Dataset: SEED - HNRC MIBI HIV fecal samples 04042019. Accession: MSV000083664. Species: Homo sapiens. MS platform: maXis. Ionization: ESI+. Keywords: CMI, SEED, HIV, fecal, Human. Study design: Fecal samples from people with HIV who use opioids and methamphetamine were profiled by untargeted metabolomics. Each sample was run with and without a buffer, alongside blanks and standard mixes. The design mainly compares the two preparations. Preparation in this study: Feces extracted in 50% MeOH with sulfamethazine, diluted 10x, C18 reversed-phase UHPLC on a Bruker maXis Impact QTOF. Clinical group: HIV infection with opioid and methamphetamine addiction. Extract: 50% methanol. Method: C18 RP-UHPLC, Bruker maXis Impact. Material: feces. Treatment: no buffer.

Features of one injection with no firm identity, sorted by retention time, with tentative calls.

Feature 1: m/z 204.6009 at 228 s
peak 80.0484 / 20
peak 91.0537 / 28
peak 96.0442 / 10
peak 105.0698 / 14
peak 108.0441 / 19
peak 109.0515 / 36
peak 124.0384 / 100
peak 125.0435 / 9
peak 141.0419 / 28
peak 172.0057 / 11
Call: Formula: undetermined. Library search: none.

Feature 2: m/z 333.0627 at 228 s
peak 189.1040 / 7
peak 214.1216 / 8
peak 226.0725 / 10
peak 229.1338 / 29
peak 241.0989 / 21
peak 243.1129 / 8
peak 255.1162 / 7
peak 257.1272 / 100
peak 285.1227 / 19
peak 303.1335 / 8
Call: Ion formula C12H14N4NaO4S+; adduct and structure open. Another ion of the same compound would help confirm this. Much of the strong signal is not assigned to this ion.

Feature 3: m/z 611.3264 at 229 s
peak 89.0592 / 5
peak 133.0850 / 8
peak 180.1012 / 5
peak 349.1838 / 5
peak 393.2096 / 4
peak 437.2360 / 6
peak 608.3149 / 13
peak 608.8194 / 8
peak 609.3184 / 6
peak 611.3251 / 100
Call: Low-mass fragments fit 89.0592 C4H9O2+. Formula: undetermined. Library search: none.

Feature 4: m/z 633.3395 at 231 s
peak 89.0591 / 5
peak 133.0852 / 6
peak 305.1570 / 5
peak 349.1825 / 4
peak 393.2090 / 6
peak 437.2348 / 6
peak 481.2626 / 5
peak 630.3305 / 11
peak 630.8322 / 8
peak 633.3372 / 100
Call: Low-mass fragments fit 89.0591 C4H9O2+. Formula: undetermined. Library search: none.

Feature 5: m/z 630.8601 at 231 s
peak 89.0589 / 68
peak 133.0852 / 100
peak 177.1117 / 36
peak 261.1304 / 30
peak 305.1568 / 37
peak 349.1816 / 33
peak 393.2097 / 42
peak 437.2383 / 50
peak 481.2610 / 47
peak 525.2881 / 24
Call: Low-mass fragments fit 89.0589 C4H9O2+. Formula: undetermined. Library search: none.

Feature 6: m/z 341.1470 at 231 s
peak 147.0659 / 8
peak 148.0738 / 6
peak 166.0841 / 2
peak 194.0807 / 3
peak 202.0822 / 3
peak 217.0704 / 100 "C10H12NNaO3+•"
peak 218.0737 / 11
peak 251.0434 / 2
peak 313.1540 / 6
peak 341.1466 / 41 "C17H22N2NaO4+ precursor"
Call: Tentative composition C17H22N2NaO4+. A better scan would help confirm this. (p = 0.74)

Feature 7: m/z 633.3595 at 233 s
peak 87.0434 / 18 "C4H7O2+"
peak 89.0591 / 50
peak 133.0852 / 100
peak 155.0697 / 13
peak 177.1105 / 20
peak 180.1004 / 17 "C10H14NO2+"
peak 386.2060 / 12
peak 437.2298 / 11
peak 481.2631 / 11
peak 630.3288 / 12
Call: Tentative composition C35H49N6O3S+. Another ion of the same compound would help confirm this. (p = 0.53)

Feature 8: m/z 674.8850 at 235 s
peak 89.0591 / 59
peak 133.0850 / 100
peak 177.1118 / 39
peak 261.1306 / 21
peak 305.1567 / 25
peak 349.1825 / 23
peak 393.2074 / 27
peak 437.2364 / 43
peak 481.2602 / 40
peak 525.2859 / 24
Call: Low-mass fragments fit 89.0591 C4H9O2+. Formula: undetermined. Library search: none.

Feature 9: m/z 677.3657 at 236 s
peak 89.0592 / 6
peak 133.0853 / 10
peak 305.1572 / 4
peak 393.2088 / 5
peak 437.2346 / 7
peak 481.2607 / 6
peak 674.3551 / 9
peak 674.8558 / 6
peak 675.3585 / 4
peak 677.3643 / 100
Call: Low-mass fragments fit 89.0592 C4H9O2+. Formula: undetermined. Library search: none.

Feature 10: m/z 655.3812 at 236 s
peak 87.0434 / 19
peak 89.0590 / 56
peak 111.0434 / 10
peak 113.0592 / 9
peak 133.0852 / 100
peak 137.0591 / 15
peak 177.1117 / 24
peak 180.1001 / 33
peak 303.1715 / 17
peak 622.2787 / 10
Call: Low-mass fragments fit 89.0590 C4H9O2+, 87.0434 C4H7O2+. Formula: undetermined. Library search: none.

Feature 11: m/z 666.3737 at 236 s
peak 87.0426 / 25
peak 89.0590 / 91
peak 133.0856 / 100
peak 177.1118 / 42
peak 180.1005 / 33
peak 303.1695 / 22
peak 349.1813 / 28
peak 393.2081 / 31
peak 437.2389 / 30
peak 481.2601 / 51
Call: Low-mass fragments fit 133.0856 C6H13O3+, 89.0590 C4H9O2+. Formula: undetermined. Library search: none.

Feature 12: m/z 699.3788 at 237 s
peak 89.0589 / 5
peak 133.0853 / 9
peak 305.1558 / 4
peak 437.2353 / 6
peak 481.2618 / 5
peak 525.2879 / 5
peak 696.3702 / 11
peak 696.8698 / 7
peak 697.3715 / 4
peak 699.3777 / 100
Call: Low-mass fragments fit 89.0589 C4H9O2+. Formula: undetermined. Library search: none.

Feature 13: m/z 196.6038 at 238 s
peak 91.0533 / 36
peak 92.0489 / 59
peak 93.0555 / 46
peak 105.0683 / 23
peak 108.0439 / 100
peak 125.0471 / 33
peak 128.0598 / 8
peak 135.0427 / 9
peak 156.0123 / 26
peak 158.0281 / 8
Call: Formula: undetermined. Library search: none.

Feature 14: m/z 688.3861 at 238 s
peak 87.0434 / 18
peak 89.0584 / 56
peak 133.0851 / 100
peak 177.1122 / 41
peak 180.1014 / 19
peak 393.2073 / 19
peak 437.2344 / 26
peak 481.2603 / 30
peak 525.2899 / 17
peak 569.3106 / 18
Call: Low-mass fragments fit 87.0434 C4H7O2+. Formula: undetermined. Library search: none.

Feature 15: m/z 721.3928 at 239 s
peak 89.0593 / 6
peak 133.0855 / 10
peak 349.1841 / 4 "C17H25N4O4+"
peak 393.2097 / 5 "C19H29N4O5+"
peak 437.2361 / 6 "C21H33N4O6+"
peak 481.2628 / 6 "C35H33N2+"
peak 525.2894 / 6 "C37H37N2O+"
peak 718.3828 / 10
peak 718.8829 / 8
peak 721.3913 / 100
Call: Tentative composition C43H53N4O6+. A better scan would help confirm this. (p = 0.72)

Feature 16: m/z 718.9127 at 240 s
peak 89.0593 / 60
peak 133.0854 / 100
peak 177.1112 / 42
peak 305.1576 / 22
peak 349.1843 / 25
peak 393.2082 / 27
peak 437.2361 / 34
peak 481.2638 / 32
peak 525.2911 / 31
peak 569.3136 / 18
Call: Low-mass fragments fit 133.0854 C6H13O3+, 89.0593 C4H9O2+. Formula: undetermined. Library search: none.

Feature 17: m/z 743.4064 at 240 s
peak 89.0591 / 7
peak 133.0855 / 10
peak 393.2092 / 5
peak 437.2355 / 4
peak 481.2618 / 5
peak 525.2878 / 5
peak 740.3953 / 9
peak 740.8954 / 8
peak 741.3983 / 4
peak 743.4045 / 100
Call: Low-mass fragments fit 133.0855 C6H13O3+, 89.0591 C4H9O2+. Formula: undetermined. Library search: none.

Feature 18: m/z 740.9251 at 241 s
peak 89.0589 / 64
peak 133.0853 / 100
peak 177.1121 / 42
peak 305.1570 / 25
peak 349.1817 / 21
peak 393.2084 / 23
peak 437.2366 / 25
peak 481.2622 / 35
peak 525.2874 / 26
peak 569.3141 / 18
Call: Low-mass fragments fit 89.0589 C4H9O2+. Formula: undetermined. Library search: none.

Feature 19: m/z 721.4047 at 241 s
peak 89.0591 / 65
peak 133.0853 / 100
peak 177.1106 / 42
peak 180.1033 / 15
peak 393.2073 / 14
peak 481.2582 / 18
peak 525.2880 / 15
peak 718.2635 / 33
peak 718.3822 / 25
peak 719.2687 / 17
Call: Low-mass fragments fit 89.0591 C4H9O2+. Formula: undetermined. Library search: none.

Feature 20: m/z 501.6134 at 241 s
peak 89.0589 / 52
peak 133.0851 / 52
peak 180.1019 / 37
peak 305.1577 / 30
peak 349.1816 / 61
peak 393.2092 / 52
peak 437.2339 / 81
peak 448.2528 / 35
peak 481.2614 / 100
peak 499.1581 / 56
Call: Low-mass fragments fit 89.0589 C4H9O2+. Formula: undetermined. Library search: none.

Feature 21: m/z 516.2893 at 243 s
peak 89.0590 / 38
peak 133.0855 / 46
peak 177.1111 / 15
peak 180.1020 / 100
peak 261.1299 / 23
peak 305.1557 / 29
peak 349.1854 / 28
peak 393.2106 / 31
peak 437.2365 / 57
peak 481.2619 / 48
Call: Low-mass fragments fit 133.0855 C6H13O3+, 89.0590 C4H9O2+. Formula: undetermined. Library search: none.

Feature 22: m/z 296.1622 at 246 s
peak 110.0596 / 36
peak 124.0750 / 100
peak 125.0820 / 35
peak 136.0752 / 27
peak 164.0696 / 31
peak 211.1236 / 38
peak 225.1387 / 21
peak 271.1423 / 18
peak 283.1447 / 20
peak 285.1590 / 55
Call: Low-mass fragments fit 136.0752 C8H10NO+, 110.0596 C6H8NO+. Formula: undetermined. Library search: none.

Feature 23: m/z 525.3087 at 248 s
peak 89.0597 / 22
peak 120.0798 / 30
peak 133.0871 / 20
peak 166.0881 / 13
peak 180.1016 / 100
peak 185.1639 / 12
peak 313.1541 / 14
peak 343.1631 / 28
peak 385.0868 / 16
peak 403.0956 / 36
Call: Low-mass fragments fit 120.0798 C8H10N+, 89.0597 C4H9O2+. Formula: undetermined. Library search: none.

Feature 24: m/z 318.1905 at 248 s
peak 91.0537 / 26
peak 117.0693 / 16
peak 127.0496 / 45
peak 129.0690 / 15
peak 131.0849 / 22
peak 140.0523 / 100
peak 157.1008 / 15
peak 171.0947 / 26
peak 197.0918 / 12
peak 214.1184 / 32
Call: Low-mass fragments fit 127.0496 C5H7N2O2+, 117.0693 C9H9+, 91.0537 C7H7+. Formula: undetermined. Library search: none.

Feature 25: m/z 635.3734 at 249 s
peak 180.1007 / 8 "C10H14NO2+"
peak 197.0906 / 7 "C9H13N2O3+"
peak 214.1188 / 16 "C9H16N3O3+"
peak 361.1916 / 20
peak 447.2751 / 7
peak 448.2602 / 100
peak 449.2635 / 36
peak 465.2858 / 95
peak 466.2892 / 28
peak 635.3752 / 7 "C35H51N6O3S+ precursor"
Call: Likely CC(C)c1nc(CN(C)C(=O)NC(CCN2CCOCC2)C(=O)NC(CCC(N)Cc2ccccc2)Cc2ccccc2)cs1 (C35H50N6O3S, [M+H]+). Class: Carboxylic acids and derivatives. (p = 0.77).
Chance of each structure for C35H50N6O3S [M+H]+: CC(C)c1nc(CN(C)C(=O)NC(CCN2CCOCC2)C(=O)NC(CCC(N)Cc2ccccc2)Cc2ccccc2)cs1: 0.77 | not listed: 0.23

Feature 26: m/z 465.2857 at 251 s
peak 69.0690 / 18 "C5H9+"
peak 83.0846 / 17 "C6H11+"
peak 97.1010 / 30 "C7H13+"
peak 111.1155 / 17 "C8H15+"
peak 125.0951 / 100 "C8H13O+"
peak 143.1067 / 55 "C8H15O2+"
peak 180.1016 / 24 "C10H14NO2+"
peak 305.0669 / 38
peak 448.2638 / 22
peak 449.2657 / 13 "C27H35N3O3+•"
Call: Tentative composition C27H37N4O3+. (p = 0.54)

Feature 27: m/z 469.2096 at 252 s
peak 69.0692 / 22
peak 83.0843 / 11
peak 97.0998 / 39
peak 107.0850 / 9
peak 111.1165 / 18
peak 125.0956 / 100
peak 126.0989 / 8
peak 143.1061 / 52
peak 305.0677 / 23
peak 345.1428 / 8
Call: Low-mass fragments fit 143.1061 C8H15O2+, 125.0956 C8H13O+, 111.1165 C8H15+, 107.0850 C8H11+, 83.0843 C6H11+, 69.0692 C5H9+. Formula: undetermined. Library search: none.

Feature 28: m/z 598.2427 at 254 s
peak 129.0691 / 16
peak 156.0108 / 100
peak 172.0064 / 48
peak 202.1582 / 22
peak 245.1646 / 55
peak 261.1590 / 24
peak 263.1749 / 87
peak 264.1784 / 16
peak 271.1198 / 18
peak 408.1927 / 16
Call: Low-mass fragments fit 129.0691 C10H9+. Formula: undetermined. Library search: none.

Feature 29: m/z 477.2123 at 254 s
peak 151.1090 / 6 "C8H16NaO+"
peak 169.1203 / 5
peak 202.9614 / 66 "C4H4NaO6S+"
peak 220.9718 / 100 "C4H6NaO7S+"
peak 221.9755 / 5
peak 222.9716 / 5
peak 233.1135 / 7
peak 249.1086 / 24
peak 251.1249 / 37 "C12H20NaO4+"
peak 331.0826 / 22
Call: Likely formula C20H38O9S ([M+Na]+, ion C20H38NaO9S+). Class: Fatty Acyls. (p = 0.84)

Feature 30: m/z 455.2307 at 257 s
peak 69.0695 / 31 "C5H9+"
peak 109.1005 / 59 "C8H13+"
peak 110.1026 / 7
peak 111.1160 / 28 "C8H15+"
peak 127.1106 / 100 "C8H15O+"
peak 128.1131 / 9
peak 129.1261 / 6 "C8H17O+"
peak 301.1538 / 9
peak 328.1537 / 6
peak 452.3137 / 7
Call: Likely formula C20H38O9S ([M+H]+, ion C20H39O9S+). Class: Fatty Acyls. Another ion of the same compound would help confirm this. (p = 0.79)
